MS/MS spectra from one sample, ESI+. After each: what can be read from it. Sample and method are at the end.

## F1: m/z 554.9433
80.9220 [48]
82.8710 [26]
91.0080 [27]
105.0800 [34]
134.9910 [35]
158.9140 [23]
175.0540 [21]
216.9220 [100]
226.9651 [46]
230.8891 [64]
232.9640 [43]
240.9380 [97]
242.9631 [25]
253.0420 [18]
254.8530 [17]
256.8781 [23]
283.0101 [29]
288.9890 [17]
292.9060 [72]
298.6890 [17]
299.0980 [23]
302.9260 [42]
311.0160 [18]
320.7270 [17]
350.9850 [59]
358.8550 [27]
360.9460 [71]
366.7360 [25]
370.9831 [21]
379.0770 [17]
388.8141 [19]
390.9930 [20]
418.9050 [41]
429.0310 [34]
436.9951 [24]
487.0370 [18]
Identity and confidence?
Reads as inorganic or metal-containing ion. Confidence 0.65. RT = 461 s

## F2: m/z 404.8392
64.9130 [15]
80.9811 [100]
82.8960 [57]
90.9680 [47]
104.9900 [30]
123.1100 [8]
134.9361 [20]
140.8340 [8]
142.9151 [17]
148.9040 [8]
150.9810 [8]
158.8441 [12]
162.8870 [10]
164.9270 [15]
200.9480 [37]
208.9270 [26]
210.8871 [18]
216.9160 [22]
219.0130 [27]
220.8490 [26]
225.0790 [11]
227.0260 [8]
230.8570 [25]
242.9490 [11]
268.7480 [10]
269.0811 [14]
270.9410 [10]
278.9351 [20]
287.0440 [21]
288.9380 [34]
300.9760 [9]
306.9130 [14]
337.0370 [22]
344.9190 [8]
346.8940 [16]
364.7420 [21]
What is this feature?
Reads as inorganic or metal-containing ion. Confidence 0.65. RT = 461 s

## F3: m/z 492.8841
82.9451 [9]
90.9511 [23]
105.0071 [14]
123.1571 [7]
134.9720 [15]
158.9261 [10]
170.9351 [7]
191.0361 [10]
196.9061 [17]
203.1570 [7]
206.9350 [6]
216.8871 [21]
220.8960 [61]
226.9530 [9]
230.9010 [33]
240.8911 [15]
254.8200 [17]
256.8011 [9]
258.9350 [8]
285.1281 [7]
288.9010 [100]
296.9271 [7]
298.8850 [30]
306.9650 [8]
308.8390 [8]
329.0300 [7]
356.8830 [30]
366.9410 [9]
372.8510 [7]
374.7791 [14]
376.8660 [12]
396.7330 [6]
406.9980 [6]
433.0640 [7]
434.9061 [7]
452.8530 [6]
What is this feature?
Reads as inorganic or metal-containing ion. Confidence 0.65. RT = 462 s

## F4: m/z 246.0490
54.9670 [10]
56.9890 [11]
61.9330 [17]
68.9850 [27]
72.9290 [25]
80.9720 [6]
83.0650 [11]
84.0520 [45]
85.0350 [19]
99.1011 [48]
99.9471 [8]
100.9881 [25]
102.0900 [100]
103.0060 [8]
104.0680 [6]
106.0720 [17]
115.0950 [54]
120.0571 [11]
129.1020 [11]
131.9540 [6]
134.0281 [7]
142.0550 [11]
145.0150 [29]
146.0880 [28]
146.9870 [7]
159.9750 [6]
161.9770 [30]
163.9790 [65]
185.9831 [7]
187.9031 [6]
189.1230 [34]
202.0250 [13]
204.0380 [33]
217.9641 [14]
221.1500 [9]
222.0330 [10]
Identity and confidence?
Neutral losses: C2H2O to 204.0380. No confident formula. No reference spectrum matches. RT = 462 s

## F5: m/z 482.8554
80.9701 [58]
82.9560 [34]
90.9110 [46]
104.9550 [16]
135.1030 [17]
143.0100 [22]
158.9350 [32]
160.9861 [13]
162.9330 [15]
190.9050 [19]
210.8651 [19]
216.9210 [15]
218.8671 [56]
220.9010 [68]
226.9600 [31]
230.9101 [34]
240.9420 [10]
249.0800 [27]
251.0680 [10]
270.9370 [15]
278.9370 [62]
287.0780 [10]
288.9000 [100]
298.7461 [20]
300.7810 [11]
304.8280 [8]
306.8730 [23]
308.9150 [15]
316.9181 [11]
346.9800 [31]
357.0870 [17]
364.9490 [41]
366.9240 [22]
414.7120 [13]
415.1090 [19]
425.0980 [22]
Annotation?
Reads as inorganic or metal-containing ion. Confidence 0.65. RT = 464 s

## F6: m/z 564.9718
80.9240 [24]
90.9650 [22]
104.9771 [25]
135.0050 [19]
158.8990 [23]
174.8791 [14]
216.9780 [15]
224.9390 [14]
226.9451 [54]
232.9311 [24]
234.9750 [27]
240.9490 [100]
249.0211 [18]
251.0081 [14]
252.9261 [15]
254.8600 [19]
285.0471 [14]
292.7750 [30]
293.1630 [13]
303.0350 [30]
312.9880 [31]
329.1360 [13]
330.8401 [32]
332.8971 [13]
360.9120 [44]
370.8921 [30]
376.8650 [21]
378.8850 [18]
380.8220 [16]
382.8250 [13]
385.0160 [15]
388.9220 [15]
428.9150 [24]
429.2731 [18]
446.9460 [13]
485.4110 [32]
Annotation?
Reads as inorganic or metal-containing ion. Confidence 0.65. RT = 464 s

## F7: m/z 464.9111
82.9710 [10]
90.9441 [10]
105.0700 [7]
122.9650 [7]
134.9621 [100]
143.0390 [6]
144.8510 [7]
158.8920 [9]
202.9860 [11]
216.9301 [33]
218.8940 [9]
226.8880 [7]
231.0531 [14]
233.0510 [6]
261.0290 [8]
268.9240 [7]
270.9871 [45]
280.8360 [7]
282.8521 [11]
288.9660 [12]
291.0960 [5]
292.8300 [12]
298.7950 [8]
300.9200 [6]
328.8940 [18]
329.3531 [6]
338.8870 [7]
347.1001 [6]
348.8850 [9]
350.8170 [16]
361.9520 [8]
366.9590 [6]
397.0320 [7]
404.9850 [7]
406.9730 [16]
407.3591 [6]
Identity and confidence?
Reads as inorganic or metal-containing ion. Confidence 0.65. RT = 464 s

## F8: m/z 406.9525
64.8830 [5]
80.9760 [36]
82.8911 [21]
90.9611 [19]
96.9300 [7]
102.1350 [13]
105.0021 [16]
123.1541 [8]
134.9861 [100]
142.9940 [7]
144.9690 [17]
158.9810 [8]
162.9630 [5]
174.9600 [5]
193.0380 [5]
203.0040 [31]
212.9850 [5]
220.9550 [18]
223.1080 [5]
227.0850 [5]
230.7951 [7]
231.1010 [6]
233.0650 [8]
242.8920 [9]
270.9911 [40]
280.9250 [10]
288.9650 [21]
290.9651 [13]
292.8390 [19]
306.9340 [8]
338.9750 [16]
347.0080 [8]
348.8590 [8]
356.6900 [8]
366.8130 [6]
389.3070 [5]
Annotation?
Reads as inorganic or metal-containing ion. Confidence 0.65. RT = 464 s

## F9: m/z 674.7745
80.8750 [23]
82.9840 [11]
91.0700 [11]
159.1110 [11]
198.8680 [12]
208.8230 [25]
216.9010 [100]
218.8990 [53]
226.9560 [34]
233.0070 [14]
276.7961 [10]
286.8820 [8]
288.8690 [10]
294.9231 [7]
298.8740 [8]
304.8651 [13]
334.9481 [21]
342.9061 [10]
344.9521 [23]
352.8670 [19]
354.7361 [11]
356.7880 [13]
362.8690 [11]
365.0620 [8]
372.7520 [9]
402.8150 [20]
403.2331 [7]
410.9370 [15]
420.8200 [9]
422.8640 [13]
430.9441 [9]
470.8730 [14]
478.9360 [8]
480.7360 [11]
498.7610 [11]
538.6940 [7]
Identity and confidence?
Reads as inorganic or metal-containing ion. Confidence 0.65. RT = 465 s

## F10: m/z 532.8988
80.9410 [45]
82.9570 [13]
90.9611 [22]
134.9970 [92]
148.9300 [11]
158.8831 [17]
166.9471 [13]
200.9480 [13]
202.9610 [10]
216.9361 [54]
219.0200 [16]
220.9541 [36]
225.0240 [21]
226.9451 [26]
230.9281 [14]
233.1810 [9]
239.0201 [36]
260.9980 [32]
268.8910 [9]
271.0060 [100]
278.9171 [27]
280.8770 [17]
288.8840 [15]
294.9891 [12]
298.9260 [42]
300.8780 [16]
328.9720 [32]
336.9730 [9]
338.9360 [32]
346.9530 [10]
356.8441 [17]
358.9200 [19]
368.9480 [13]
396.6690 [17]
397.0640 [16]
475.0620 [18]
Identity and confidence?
Reads as inorganic or metal-containing ion. Confidence 0.65. RT = 465 s

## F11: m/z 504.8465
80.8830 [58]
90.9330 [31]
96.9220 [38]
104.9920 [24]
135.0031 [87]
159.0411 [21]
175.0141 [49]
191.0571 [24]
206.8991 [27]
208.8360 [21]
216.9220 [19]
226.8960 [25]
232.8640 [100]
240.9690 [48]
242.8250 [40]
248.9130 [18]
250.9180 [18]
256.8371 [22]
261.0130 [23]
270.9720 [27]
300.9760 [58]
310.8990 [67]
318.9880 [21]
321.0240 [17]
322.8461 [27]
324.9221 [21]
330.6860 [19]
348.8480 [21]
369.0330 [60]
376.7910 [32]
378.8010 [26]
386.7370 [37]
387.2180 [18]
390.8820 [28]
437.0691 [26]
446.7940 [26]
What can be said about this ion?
Reads as inorganic or metal-containing ion. Confidence 0.65. RT = 465 s

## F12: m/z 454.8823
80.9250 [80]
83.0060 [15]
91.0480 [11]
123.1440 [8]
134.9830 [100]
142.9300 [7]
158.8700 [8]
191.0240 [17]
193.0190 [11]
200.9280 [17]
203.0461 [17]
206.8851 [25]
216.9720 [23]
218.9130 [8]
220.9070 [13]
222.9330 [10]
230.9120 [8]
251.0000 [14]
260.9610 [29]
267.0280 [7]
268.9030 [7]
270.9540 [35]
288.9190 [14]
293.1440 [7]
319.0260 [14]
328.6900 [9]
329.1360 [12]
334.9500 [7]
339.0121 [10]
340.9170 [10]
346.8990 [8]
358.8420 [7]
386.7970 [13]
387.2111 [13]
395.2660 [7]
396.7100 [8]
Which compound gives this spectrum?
Reads as inorganic or metal-containing ion. Confidence 0.65. RT = 466 s

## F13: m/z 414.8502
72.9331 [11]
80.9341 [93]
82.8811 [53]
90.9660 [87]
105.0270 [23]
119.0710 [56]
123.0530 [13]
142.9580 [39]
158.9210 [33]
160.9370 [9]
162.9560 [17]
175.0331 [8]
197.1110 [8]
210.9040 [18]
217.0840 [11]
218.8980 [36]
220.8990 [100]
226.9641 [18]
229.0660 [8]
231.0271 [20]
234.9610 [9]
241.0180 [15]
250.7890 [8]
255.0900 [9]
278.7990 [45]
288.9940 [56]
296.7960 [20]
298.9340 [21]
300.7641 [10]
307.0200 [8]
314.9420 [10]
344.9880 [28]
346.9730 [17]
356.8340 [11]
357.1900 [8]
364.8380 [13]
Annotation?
Reads as inorganic or metal-containing ion. Confidence 0.65. RT = 466 s

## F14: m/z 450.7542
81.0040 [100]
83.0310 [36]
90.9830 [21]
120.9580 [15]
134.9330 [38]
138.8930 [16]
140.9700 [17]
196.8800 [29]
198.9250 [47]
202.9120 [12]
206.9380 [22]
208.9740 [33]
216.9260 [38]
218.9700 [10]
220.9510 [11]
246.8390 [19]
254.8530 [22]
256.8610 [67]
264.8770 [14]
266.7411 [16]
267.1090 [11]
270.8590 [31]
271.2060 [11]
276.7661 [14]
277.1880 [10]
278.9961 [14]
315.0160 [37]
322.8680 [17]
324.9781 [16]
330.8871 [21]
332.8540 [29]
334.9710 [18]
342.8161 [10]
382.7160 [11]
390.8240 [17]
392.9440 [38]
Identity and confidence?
Reads as inorganic or metal-containing ion. Confidence 0.65. RT = 467 s

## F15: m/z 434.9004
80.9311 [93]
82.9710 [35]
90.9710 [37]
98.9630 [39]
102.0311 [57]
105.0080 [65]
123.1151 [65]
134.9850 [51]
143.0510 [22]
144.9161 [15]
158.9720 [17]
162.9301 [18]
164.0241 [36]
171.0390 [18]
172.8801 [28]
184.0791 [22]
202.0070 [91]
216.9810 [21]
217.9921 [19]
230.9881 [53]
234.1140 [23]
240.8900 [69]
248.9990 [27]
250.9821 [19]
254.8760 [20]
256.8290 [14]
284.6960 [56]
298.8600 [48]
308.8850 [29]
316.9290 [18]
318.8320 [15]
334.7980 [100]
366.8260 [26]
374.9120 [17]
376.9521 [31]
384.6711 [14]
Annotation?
Reads as inorganic or metal-containing ion. Confidence 0.65. RT = 467 s

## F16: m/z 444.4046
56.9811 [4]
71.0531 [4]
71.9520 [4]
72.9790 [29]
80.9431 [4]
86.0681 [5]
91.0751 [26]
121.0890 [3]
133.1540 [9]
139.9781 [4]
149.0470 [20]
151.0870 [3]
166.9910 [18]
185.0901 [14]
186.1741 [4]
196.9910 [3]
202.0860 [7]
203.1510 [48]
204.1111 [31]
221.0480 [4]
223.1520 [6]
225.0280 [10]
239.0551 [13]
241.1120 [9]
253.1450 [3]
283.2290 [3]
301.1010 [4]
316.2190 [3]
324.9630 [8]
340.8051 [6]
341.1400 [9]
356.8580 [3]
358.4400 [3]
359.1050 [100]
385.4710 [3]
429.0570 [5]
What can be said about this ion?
Ion formula probably C26H54NO4+. Much of the strong signal is not assigned to this ion. RT = 467 s

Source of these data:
Source: Homo sapiens
MS platform: Orbitrap Eclipse
This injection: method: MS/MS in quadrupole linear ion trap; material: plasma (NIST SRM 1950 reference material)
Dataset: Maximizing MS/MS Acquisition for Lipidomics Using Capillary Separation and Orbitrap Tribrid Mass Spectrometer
